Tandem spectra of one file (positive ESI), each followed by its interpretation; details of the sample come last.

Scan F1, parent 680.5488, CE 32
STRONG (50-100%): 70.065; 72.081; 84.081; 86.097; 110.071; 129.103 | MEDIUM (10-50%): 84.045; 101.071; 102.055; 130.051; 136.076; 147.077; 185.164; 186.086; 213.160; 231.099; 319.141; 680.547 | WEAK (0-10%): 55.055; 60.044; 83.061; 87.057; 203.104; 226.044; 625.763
By mass alone: 147.077 C5H11N2O3+, 129.103 C6H13N2O+, 110.071 C5H8N3+, 102.055 C4H8NO2+, 101.071 C4H9N2O+, 86.097 C5H12N+, 84.081 C5H10N+, 84.045 C4H6NO+, 72.081 C4H10N+, 70.065 C4H8N+, 60.044 C2H6NO+, 55.055 C4H7+. Often a marker: 110.071 (histidine immonium), 86.097 (leucine or isoleucine immonium), 84.081 (lysine or pipecolate immonium); isomers are possible. No formula scored well. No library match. The spectrum may be mixed. RT 316 s.

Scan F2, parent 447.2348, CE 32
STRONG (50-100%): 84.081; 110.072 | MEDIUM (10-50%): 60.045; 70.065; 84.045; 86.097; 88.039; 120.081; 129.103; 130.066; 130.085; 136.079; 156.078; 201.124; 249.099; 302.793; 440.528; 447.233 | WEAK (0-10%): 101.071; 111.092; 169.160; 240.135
By mass alone: 120.081 C8H10N+, 111.092 C6H11N2+, 110.072 C5H8N3+, 101.071 C4H9N2O+, 88.039 C3H6NO2+, 86.097 C5H12N+, 84.081 C5H10N+, 84.045 C4H6NO+, 70.065 C4H8N+. Often a marker: 120.081 (phenylalanine immonium), 110.072 (histidine immonium), 86.097 (leucine or isoleucine immonium); isomers are possible. No formula scored well. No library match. The spectrum may be mixed. RT 316 s.

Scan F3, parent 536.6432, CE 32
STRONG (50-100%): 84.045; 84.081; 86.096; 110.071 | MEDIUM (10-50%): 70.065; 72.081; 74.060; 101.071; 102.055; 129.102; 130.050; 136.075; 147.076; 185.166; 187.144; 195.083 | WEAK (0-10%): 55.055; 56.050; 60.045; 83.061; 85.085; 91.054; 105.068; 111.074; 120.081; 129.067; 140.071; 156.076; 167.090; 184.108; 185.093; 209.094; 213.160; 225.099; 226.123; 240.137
By mass alone: 147.076 C5H11N2O3+, 130.050 C5H8NO3+, 129.102 C6H13N2O+, 120.081 C8H10N+, 110.071 C5H8N3+, 102.055 C4H8NO2+, 101.071 C4H9N2O+, 86.096 C5H12N+, 84.081 C5H10N+, 84.045 C4H6NO+, 83.061 C4H7N2+, 74.060 C3H8NO+, 72.081 C4H10N+, 70.065 C4H8N+, 60.045 C2H6NO+, 56.050 C3H6N+, 55.055 C4H7+. Often a marker: 110.071 (histidine immonium), 86.096 (leucine or isoleucine immonium), 84.081 (lysine or pipecolate immonium); isomers are possible. No formula scored well. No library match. The spectrum may be mixed. RT 318 s.

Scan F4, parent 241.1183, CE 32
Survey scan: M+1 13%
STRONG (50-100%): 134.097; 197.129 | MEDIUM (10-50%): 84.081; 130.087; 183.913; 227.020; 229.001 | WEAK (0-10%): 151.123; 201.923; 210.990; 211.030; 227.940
Likely formula C11H16N2O4 ([M+H]+, ion C11H17N2O4+). Likely class: Carboxylic acids and derivatives. RT 315 s.
Peak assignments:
84.081 C5H10N+
130.087 C6H12NO2+
134.097 C9H12N+
197.129 C10H17N2O2+ (loss of CO2)
Structure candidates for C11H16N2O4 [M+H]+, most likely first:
NC(CCCCn1cccc1C(=O)O)C(=O)O (in silico): 0.12
other: 0.88

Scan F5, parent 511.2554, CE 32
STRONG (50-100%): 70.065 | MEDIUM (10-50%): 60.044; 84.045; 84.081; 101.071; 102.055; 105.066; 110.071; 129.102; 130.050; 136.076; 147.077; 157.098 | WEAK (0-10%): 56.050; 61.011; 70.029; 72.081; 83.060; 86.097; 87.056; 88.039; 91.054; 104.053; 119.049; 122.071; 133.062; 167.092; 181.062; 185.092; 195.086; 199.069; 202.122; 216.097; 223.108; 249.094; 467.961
By mass alone: 167.092 C6H15O5+, 147.077 C5H11N2O3+, 136.076 C8H10NO+, 130.050 C5H8NO3+, 129.102 C6H13N2O+, 110.071 C5H8N3+, 105.066 C3H9N2O2+, 102.055 C4H8NO2+, 101.071 C4H9N2O+, 91.054 C7H7+, 86.097 C5H12N+, 84.081 C5H10N+, 84.045 C4H6NO+, 83.060 C4H7N2+, 72.081 C4H10N+, 70.065 C4H8N+, 60.044 C2H6NO+. Often a marker: 136.076 (tyrosine immonium), 110.071 (histidine immonium), 84.081 (lysine or pipecolate immonium); isomers are possible. Formula candidates: C27H35N4O6+ (93% of fragment height). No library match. The spectrum may be mixed. RT 318 s.

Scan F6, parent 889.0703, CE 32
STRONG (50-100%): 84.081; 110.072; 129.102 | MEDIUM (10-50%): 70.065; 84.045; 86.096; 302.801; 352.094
By mass alone: 129.102 C6H13N2O+, 110.072 C5H8N3+, 86.096 C5H12N+, 84.081 C5H10N+, 84.045 C4H6NO+, 70.065 C4H8N+. Often a marker: 110.072 (histidine immonium), 86.096 (leucine or isoleucine immonium), 84.081 (lysine or pipecolate immonium); isomers are possible. No formula scored well. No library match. The spectrum may be mixed. RT 318 s.

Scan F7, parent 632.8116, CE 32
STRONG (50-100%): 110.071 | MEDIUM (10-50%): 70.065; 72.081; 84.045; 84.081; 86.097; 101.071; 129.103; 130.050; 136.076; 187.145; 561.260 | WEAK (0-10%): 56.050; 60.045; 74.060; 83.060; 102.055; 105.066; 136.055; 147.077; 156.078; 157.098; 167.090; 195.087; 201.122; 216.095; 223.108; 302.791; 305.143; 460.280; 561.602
By mass alone: 147.077 C5H11N2O3+, 136.076 C8H10NO+, 130.050 C5H8NO3+, 129.103 C6H13N2O+, 110.071 C5H8N3+, 102.055 C4H8NO2+, 101.071 C4H9N2O+, 86.097 C5H12N+, 84.081 C5H10N+, 84.045 C4H6NO+, 72.081 C4H10N+, 70.065 C4H8N+, 60.045 C2H6NO+. Often a marker: 136.076 (tyrosine immonium), 110.071 (histidine immonium), 86.097 (leucine or isoleucine immonium); isomers are possible. No formula scored well. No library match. The spectrum may be mixed. RT 318 s.

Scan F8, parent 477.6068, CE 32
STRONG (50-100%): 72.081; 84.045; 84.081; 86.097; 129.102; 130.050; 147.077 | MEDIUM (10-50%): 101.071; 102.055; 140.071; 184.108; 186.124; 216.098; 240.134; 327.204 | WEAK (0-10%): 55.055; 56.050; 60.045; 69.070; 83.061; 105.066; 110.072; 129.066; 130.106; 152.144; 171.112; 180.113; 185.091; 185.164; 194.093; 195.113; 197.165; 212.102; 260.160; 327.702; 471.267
By mass alone: 152.144 C10H18N+, 147.077 C5H11N2O3+, 140.071 C7H10NO2+, 130.050 C5H8NO3+, 129.102 C6H13N2O+, 129.066 C5H9N2O2+, 110.072 C5H8N3+, 105.066 C3H9N2O2+, 102.055 C4H8NO2+, 101.071 C4H9N2O+, 86.097 C5H12N+, 84.081 C5H10N+, 84.045 C4H6NO+, 83.061 C4H7N2+, 72.081 C4H10N+, 60.045 C2H6NO+, 55.055 C4H7+. Often a marker: 86.097 (leucine or isoleucine immonium), 84.081 (lysine or pipecolate immonium), 84.045 (glutamate or glutamine fragment); isomers are possible. No formula scored well. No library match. The spectrum may be mixed. RT 318 s.

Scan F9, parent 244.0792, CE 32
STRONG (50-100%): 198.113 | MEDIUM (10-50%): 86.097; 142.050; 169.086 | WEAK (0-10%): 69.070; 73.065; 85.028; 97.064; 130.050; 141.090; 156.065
The ion is C8H15NNaO6+. A better scan would help confirm this. The spectrum may be mixed. RT 316 s.

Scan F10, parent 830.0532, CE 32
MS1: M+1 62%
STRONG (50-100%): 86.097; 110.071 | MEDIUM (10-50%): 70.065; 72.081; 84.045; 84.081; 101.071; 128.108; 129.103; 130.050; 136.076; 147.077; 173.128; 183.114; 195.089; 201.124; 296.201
By mass alone: 136.076 C8H10NO+, 130.050 C5H8NO3+, 129.103 C6H13N2O+, 110.071 C5H8N3+, 101.071 C4H9N2O+, 86.097 C5H12N+, 84.081 C5H10N+, 84.045 C4H6NO+, 72.081 C4H10N+, 70.065 C4H8N+. Often a marker: 136.076 (tyrosine immonium), 110.071 (histidine immonium), 86.097 (leucine or isoleucine immonium); isomers are possible. No formula scored well. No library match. RT 320 s.

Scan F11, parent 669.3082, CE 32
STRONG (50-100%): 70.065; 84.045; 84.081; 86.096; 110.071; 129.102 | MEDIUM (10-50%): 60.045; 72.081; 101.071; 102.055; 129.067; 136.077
By mass alone: 129.102 C6H13N2O+, 129.067 C5H9N2O2+, 110.071 C5H8N3+, 102.055 C4H8NO2+, 101.071 C4H9N2O+, 86.096 C5H12N+, 84.081 C5H10N+, 84.045 C4H6NO+, 72.081 C4H10N+, 70.065 C4H8N+, 60.045 C2H6NO+. Often a marker: 110.071 (histidine immonium), 86.096 (leucine or isoleucine immonium), 84.081 (lysine or pipecolate immonium); isomers are possible. No formula scored well. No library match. The spectrum may be mixed. RT 320 s.

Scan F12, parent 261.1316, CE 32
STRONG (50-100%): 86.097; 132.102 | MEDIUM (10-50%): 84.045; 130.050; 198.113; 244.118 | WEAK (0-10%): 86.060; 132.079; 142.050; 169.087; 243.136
By mass alone: 132.102 C6H14NO2+, 86.097 C5H12N+, 84.045 C4H6NO+. Often a marker: 86.097 (leucine or isoleucine immonium), 84.045 (glutamate or glutamine fragment); isomers are possible. No formula scored well. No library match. The spectrum may be mixed. RT 317 s.

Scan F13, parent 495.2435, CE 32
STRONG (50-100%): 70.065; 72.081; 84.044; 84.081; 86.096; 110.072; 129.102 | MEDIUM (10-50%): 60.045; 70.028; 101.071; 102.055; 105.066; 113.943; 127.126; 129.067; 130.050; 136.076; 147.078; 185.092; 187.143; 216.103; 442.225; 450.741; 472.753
By mass alone: 136.076 C8H10NO+, 130.050 C5H8NO3+, 110.072 C5H8N3+, 105.066 C3H9N2O2+, 102.055 C4H8NO2+, 101.071 C4H9N2O+, 86.096 C5H12N+, 84.081 C5H10N+, 84.044 C4H6NO+, 72.081 C4H10N+, 70.065 C4H8N+, 60.045 C2H6NO+. Often a marker: 136.076 (tyrosine immonium), 110.072 (histidine immonium), 86.096 (leucine or isoleucine immonium); isomers are possible. No formula scored well. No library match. The spectrum may be mixed. RT 319 s.

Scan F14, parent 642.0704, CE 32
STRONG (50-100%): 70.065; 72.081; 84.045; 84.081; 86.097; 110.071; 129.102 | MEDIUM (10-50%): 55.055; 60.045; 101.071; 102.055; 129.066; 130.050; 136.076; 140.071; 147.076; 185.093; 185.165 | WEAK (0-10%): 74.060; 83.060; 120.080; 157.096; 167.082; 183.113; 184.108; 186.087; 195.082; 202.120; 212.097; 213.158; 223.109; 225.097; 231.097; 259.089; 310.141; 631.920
By mass alone: 167.082 C8H11N2O2+, 147.076 C5H11N2O3+, 140.071 C7H10NO2+, 130.050 C5H8NO3+, 129.102 C6H13N2O+, 129.066 C5H9N2O2+, 110.071 C5H8N3+, 102.055 C4H8NO2+, 101.071 C4H9N2O+, 86.097 C5H12N+, 84.081 C5H10N+, 84.045 C4H6NO+, 83.060 C4H7N2+, 74.060 C3H8NO+, 72.081 C4H10N+, 70.065 C4H8N+, 60.045 C2H6NO+, 55.055 C4H7+. Often a marker: 110.071 (histidine immonium), 86.097 (leucine or isoleucine immonium), 84.081 (lysine or pipecolate immonium); isomers are possible. No formula scored well. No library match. The spectrum may be mixed. RT 318 s.

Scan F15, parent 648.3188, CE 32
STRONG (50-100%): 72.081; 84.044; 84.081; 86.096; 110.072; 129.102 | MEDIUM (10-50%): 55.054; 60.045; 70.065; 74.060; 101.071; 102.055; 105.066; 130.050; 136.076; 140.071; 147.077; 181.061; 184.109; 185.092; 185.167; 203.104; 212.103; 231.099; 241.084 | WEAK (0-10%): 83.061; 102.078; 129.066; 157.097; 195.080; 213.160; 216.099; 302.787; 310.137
By mass alone: 147.077 C5H11N2O3+, 140.071 C7H10NO2+, 136.076 C8H10NO+, 130.050 C5H8NO3+, 129.066 C5H9N2O2+, 110.072 C5H8N3+, 105.066 C3H9N2O2+, 102.055 C4H8NO2+, 101.071 C4H9N2O+, 86.096 C5H12N+, 84.081 C5H10N+, 84.044 C4H6NO+, 83.061 C4H7N2+, 72.081 C4H10N+, 70.065 C4H8N+, 60.045 C2H6NO+, 55.054 C4H7+. Often a marker: 136.076 (tyrosine immonium), 110.072 (histidine immonium), 86.096 (leucine or isoleucine immonium); isomers are possible. No formula scored well. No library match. The spectrum may be mixed. RT 320 s.

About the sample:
Organism or sample type: Homo sapiens
Acquired on: Thermo Q Exactive HF-X Orbitrap
Study design: Pilot study testing the feasibility of untargeted metabolomics on human seminal plasma from a cohort on environmental effects on sperm and development. Samples are grouped by semen quality and live birth outcome, alongside NIST plasma reference material and pooled QC samples.
Sample: material: seminal plasma; birth outcome: Live birth; clinical group: low semen quality; seminal quality: LSQ; chromatography: Reversed phase; Acquity UPLC HSS T3 C18 (100 x 2.1mm, 1.8um)
Data set: Sperm Environmental Epigenetics and Development Study (SEEDS)
